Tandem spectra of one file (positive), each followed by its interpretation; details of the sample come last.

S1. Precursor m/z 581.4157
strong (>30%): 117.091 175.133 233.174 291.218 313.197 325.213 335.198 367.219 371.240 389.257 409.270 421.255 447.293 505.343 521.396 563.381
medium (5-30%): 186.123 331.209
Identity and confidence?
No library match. No confident formula. Mass differences fit C2H4O2 to 521.396. Small ions: 117.091 C6H13O2+. It comes off at 9.7 min.

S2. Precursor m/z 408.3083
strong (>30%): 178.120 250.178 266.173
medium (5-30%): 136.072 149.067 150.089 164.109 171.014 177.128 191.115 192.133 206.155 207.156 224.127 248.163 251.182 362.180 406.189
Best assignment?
Ion formula probably C22H43NNaO4+. It comes off at 10.4 min.
Assigned peaks: m/z 150.089 C7H13NNaO+; m/z 177.128 C12H17O+; m/z 178.120 C9H17NNaO+; m/z 206.155 C13H20NO+; m/z 248.163 C13H23NNaO2+; m/z 250.178 C13H25NNaO2+; m/z 266.173 C13H25NNaO3+

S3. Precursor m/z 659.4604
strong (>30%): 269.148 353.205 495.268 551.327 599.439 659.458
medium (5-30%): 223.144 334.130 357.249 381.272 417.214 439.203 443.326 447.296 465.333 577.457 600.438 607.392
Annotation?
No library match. No confident formula. Mass differences fit C2H4O2 to 599.439. It comes off at 10.5 min.

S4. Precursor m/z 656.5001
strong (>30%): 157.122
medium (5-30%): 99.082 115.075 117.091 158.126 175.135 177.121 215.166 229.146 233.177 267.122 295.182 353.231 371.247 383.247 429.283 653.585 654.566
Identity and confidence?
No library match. No confident formula. Small ions: 117.091 C6H13O2+, 115.075 C6H11O2+. It comes off at 11.3 min.

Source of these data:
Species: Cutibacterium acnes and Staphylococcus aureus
Acquired on: maXis
Extract: methanol-water (4:1)
Strain: KPA171202 and JE2
Medium: BHI with XAD16
Method: C18 reversed phase, maXis Q-TOF, ESI positive
Material: culture XAD16 extract
Setting: anaerobic
Treatment: coculture
Project: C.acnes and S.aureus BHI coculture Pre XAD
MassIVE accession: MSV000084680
